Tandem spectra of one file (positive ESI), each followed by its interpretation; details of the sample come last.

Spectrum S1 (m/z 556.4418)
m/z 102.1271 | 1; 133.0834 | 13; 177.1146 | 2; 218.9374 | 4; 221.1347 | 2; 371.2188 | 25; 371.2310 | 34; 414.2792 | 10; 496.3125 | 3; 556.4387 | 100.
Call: Tentative composition C28H62NO9+. A better scan would help confirm this. Observed at 268 s.

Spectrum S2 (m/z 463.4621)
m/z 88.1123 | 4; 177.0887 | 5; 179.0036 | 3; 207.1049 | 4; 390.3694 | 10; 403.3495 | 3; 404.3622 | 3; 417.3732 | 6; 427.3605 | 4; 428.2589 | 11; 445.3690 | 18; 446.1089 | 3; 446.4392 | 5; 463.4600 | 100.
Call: Mass differences fit NH3 to 446.4392. By mass alone: 88.1123 C5H14N+. Observed at 268 s.

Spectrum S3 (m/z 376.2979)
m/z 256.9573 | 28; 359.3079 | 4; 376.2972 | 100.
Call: Tentative composition C22H43KNO+. Another ion of the same compound would help confirm this. Observed at 267 s.

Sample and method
Source: Homo sapiens
Sample: treatment: before acute exercise; method: QTOF positive mode; material: subcutaneous adipose tissue
Dataset: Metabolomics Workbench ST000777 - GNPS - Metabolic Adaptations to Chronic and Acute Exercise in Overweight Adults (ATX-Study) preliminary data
